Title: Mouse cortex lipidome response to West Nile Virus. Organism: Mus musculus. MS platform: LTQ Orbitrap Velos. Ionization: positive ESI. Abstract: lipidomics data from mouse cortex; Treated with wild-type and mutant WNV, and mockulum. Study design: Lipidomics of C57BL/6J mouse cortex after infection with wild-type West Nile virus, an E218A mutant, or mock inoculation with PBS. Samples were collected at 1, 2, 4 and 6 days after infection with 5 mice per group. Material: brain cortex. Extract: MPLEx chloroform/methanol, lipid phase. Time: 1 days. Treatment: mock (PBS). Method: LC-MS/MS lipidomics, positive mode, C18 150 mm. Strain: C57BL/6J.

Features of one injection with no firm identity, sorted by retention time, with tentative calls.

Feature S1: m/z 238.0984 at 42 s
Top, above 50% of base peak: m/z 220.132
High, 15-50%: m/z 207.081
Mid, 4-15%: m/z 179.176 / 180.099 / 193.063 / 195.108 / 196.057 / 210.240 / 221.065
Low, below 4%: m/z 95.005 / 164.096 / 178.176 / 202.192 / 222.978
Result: Ion formula C13H17ClNO+; adduct and structure open. A better scan would help confirm this. Much of the strong signal is not assigned to this ion.

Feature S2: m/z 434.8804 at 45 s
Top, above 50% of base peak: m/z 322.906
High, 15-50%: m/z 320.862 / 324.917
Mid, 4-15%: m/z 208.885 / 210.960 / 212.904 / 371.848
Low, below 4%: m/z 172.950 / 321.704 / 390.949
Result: Reads as inorganic or metal-containing ion.

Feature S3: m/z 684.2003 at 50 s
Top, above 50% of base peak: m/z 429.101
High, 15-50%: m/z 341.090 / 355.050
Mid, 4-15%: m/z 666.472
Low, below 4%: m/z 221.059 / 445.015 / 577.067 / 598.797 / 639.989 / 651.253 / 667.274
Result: Reads as siloxane background ion. A better scan would help confirm this.

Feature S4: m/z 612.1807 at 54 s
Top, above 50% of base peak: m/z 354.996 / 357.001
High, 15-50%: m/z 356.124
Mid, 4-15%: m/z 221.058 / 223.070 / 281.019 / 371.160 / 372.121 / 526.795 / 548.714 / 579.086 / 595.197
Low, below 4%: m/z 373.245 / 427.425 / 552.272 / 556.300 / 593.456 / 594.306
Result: Reads as siloxane background ion. A better scan would help confirm this.

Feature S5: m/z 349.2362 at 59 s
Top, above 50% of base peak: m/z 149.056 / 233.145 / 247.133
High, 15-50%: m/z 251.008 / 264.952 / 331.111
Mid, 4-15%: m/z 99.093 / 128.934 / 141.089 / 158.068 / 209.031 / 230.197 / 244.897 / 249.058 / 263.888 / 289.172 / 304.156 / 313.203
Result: Tentative composition C21H33O4+. Much of the strong signal is not assigned to this ion.

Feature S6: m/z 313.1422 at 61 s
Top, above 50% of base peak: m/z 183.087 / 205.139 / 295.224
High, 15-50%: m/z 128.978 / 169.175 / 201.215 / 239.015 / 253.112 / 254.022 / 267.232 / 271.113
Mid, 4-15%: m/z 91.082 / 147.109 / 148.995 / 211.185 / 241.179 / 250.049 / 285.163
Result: Tentative composition C19H21O4+. A better scan would help confirm this. Much of the strong signal is not assigned to this ion.

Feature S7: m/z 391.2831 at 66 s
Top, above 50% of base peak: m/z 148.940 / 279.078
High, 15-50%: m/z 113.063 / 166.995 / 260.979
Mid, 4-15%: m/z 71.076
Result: Tentative composition C24H39O4+. A better scan would help confirm this. Much of the strong signal is not assigned to this ion.

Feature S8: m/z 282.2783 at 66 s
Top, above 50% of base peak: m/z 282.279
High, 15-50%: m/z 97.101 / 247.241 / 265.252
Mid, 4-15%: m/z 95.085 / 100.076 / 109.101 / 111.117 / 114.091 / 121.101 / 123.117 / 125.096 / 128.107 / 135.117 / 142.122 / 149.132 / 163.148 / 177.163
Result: Precursor loses NH3 to 265.252, H2O + NH3 to 247.241. Tentatively the lipid FA 18:1 amide (C18H35NO, [M+H]+).

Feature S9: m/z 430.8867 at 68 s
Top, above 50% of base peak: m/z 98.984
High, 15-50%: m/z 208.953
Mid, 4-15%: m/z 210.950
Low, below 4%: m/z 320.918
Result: Reads as inorganic or metal-containing ion.

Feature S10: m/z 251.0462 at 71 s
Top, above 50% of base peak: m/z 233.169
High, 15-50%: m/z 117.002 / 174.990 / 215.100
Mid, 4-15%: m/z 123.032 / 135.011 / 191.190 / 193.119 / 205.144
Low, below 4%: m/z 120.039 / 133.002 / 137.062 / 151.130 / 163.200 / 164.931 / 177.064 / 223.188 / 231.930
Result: Reads as inorganic or metal-containing ion. A better scan would help confirm this.

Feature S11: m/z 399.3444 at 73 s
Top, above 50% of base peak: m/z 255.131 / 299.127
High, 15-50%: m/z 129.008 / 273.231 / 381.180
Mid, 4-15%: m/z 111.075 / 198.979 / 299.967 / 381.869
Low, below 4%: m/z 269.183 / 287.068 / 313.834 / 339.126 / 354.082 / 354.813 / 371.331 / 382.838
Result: Ion formula C24H47O4+; adduct and structure open. A better scan would help confirm this. Much of the strong signal is not assigned to this ion.

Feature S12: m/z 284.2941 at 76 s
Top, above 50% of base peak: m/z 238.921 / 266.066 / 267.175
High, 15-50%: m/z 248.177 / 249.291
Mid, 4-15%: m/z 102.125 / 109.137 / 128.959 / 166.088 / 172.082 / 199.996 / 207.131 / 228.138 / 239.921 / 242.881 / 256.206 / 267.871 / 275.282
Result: Tentative composition C18H38NO+. Much of the strong signal is not assigned to this ion.

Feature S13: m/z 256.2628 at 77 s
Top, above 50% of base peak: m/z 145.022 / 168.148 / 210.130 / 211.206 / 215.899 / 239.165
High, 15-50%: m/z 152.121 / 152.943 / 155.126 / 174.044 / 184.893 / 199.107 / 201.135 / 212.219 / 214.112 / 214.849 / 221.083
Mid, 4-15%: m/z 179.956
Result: Precursor loses C2H7N to 211.206. Tentative composition C16H34NO+. A better scan would help confirm this. Much of the strong signal is not assigned to this ion.

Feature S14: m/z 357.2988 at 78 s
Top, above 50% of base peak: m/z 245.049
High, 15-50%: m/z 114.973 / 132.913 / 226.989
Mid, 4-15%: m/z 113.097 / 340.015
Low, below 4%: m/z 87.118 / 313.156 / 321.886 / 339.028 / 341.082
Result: Ion formula C21H41O4+; adduct and structure open. A better scan would help confirm this. Much of the strong signal is not assigned to this ion.

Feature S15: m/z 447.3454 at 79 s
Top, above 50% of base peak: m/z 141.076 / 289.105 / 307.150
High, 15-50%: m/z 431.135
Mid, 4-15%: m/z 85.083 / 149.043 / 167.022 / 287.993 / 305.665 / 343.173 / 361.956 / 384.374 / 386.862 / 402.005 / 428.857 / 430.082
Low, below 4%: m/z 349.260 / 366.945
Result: Tentative composition C28H47O4+. A better scan would help confirm this. Much of the strong signal is not assigned to this ion.

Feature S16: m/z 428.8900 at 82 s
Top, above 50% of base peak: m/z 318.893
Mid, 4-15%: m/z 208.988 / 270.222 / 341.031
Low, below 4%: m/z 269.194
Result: Reads as inorganic or metal-containing ion. A better scan would help confirm this.

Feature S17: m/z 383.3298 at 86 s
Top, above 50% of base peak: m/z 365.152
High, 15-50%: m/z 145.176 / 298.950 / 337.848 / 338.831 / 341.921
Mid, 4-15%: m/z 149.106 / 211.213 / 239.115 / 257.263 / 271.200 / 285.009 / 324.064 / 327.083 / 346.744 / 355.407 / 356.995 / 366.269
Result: Small ions: 149.106 C9H13N2+.

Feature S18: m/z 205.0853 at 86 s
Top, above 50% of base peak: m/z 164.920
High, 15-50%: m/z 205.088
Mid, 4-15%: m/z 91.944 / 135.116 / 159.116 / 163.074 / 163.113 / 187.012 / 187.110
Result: Reads as inorganic or metal-containing ion. A better scan would help confirm this.

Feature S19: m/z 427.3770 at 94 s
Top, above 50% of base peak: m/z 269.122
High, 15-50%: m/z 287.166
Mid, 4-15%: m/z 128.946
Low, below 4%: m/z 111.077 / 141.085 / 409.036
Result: Ion formula C26H51O4+; adduct and structure open. A better scan would help confirm this. Much of the strong signal is not assigned to this ion.

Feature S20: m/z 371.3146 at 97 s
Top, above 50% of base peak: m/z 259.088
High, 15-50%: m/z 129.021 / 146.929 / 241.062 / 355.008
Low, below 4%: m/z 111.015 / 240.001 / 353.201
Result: Ion formula C22H43O4+; adduct and structure open. A better scan would help confirm this. Much of the strong signal is not assigned to this ion.

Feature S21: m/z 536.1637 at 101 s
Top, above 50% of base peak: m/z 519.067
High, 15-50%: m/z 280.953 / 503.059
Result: Reads as siloxane background ion. A better scan would help confirm this.

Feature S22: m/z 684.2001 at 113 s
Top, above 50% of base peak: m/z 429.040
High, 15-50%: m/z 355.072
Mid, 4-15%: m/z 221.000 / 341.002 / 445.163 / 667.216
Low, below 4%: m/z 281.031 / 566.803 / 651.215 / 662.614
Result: Reads as siloxane background ion. A better scan would help confirm this.

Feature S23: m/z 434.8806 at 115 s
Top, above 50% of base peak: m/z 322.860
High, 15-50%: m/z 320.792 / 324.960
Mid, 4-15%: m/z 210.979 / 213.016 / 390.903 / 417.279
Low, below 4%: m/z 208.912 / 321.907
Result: Reads as inorganic or metal-containing ion.

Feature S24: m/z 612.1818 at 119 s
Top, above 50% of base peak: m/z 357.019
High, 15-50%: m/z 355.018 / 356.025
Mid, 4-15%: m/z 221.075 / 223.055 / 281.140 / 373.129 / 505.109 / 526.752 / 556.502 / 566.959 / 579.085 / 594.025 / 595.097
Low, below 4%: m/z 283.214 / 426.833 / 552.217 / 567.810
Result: Reads as siloxane background ion. A better scan would help confirm this.

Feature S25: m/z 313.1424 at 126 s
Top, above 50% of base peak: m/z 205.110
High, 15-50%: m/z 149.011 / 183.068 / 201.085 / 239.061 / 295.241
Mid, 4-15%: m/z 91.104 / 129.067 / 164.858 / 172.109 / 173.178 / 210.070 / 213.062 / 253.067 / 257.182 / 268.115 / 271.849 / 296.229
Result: Tentative composition C19H21O4+. A better scan would help confirm this. Much of the strong signal is not assigned to this ion.
